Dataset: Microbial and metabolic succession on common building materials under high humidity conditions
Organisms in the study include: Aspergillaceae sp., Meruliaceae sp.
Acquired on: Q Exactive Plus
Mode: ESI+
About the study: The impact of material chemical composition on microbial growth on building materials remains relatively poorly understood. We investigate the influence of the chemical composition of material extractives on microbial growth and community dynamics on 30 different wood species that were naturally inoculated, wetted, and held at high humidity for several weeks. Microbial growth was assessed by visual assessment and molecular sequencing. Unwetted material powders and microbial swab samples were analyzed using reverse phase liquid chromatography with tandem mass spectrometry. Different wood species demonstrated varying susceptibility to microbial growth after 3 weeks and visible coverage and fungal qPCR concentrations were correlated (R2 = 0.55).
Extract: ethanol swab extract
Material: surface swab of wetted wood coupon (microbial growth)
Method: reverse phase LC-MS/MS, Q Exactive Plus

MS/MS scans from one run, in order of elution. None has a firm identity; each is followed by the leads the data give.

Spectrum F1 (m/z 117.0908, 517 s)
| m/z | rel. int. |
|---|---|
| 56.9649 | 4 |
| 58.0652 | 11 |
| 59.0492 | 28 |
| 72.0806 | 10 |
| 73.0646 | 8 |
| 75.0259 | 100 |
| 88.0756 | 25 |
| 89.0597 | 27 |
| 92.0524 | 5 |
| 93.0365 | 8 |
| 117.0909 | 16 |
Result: Losses from the precursor: C2H4 to 89.0597. Composition C6H13O2+; not identified further. A better scan would help confirm this. Some main peaks are unassigned, so the spectrum may be mixed.

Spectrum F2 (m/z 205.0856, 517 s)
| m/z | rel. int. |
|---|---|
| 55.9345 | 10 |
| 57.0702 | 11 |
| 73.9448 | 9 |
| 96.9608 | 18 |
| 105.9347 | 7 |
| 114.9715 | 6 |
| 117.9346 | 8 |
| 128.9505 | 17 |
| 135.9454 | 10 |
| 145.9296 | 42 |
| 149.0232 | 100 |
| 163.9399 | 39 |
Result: Losses from the precursor: C4H8 to 149.0232. Tentatively Monobutyl phthalate, CCCCOC(=O)c1ccccc1C(=O)O (C12H14O4, [M+H-H2O]+). Some main peaks are unassigned, so the spectrum may be mixed.

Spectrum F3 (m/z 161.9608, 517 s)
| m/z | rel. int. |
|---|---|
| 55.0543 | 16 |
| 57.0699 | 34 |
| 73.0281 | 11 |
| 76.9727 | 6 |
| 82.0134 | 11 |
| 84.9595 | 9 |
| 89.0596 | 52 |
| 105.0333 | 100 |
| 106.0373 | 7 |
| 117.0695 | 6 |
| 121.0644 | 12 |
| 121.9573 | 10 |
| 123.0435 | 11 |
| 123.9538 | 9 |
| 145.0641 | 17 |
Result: No annotation.

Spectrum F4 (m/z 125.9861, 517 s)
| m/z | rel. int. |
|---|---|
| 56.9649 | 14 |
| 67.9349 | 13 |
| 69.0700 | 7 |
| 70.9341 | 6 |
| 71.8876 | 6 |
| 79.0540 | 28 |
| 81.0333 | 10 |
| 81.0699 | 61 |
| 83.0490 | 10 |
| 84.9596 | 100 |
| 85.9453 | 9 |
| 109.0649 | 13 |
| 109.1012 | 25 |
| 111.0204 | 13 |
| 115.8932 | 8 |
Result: No annotation.

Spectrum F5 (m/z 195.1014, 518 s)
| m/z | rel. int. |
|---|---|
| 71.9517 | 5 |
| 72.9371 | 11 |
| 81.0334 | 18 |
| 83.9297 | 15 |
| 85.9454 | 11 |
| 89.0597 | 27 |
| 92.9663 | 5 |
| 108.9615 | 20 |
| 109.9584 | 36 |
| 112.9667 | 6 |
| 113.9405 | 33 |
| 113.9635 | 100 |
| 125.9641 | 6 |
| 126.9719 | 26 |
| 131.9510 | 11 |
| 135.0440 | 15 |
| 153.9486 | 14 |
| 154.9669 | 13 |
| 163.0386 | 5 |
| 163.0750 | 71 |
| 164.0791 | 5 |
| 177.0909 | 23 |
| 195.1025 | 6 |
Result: Losses from the precursor: H2O to 177.0909, CH4O to 163.0750. C11H15O3+; most likely C11H14O3 as [M+H]+. No structure assigned. Some main peaks are unassigned, so the spectrum may be mixed.

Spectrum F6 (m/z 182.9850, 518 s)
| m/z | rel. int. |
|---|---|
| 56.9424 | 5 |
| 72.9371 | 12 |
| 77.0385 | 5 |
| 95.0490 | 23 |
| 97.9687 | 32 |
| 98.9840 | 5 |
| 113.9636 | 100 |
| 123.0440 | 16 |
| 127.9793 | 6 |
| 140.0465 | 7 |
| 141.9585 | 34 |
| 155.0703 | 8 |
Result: Likely inorganic or metal-containing ion.

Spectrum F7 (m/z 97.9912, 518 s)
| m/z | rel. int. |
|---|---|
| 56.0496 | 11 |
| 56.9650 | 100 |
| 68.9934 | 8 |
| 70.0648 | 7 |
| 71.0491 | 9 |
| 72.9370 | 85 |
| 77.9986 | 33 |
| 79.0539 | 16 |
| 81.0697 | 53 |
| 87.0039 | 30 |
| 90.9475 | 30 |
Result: No confident match or formula.

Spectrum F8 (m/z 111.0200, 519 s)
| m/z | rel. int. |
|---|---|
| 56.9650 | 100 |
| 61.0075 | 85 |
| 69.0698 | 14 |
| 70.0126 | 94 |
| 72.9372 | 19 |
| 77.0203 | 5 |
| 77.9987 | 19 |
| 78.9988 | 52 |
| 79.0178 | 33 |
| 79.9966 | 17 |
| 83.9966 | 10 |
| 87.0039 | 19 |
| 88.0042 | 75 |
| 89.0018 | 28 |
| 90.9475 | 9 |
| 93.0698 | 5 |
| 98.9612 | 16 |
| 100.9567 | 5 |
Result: Unknown.

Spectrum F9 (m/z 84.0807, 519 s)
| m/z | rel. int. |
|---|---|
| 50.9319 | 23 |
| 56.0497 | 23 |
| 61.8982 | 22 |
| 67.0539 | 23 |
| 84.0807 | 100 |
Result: Losses from the precursor: NH3 to 67.0539, C2H4 to 56.0497. C5H10N+; most likely C5H9N as [M+H]+. No structure assigned.
Structure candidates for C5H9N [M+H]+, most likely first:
0.14 Tetrahydropyridine, C1=CNCCC1
0.05 2,4-dimethyl-1,2-dihydroazete, CC1=CC(C)N1
0.04 2-methyl-1-pyrroline, CC1=NCCC1
0.77 other

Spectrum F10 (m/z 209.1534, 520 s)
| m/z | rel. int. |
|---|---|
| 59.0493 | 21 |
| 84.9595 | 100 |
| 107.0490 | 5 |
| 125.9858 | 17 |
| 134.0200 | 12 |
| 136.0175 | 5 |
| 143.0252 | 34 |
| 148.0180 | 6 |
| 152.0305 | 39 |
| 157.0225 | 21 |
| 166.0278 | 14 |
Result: Composition C13H21O2+; not identified further. A better scan would help confirm this. Some main peaks are unassigned, so the spectrum may be mixed.

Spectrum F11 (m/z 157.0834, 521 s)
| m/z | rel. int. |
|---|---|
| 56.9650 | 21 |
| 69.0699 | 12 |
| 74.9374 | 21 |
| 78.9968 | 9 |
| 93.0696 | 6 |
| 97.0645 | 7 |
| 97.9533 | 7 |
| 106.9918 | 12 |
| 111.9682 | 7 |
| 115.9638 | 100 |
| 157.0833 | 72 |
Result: Composition C6H14NaO3+; not identified further. This ion alone may not settle the call. Some main peaks are unassigned, so the spectrum may be mixed.

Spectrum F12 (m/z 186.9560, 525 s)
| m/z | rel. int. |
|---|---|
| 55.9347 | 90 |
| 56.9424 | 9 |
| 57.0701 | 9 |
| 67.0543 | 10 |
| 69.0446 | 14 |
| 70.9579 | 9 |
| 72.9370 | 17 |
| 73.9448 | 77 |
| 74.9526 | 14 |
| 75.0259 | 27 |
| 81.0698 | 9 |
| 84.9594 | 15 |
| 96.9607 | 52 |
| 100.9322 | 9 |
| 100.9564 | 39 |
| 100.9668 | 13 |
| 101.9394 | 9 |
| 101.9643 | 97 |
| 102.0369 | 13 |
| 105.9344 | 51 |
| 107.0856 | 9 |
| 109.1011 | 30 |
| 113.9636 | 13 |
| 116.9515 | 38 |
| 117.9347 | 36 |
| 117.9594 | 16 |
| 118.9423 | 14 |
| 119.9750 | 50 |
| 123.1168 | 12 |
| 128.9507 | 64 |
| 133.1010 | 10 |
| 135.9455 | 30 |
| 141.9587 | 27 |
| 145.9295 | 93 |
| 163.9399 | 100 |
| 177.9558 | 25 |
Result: Likely inorganic or metal-containing ion.

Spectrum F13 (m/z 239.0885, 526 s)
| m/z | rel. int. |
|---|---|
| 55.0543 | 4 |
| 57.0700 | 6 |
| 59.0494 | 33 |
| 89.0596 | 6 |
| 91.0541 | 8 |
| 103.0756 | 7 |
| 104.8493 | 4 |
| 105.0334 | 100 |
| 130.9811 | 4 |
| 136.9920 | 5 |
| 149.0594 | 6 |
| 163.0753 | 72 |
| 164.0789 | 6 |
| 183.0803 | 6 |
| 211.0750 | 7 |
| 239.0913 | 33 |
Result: Tentatively Lactone G (AA-DEG), O=C1CCCCC(=O)OCCOCCO1 (C10H16O5, [M+Na]+). This ion alone may not settle the call.

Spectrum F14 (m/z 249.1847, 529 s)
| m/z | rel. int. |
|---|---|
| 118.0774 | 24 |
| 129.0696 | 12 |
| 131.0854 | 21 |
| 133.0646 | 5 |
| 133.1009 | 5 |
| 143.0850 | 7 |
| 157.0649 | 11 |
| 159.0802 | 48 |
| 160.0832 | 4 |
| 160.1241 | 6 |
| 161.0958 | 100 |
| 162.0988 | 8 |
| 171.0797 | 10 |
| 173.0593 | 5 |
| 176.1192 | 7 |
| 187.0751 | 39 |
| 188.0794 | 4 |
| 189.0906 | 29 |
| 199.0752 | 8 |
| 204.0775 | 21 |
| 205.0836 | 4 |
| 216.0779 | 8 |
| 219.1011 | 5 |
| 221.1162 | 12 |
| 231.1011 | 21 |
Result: Ion formula probably C16H25O2+. This spectrum alone may not be enough to confirm it.

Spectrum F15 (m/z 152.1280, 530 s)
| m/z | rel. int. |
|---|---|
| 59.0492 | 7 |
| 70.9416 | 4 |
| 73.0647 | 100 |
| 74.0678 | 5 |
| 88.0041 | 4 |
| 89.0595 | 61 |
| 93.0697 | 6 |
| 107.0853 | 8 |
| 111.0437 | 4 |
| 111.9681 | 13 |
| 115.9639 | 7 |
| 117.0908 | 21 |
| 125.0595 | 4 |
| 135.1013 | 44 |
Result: Losses from the precursor: NH3 to 135.1013, H2O + NH3 to 117.0908. Tentatively 2-(2-Ethoxyethoxy)ethanol, CCOCCOCCO (C6H14O3, [M+NH4]+). Likely class: Organooxygen compounds.
Structure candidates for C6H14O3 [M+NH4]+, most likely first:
0.54 2-(2-Ethoxyethoxy)ethanol, CCOCCOCCO
0.46 other

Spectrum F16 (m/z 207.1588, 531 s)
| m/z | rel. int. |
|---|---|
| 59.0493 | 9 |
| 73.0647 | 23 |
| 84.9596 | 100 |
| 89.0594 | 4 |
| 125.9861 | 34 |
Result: C10H23O4+; most likely C10H22O4 as [M+H]+. No structure assigned. Some main peaks are unassigned, so the spectrum may be mixed.
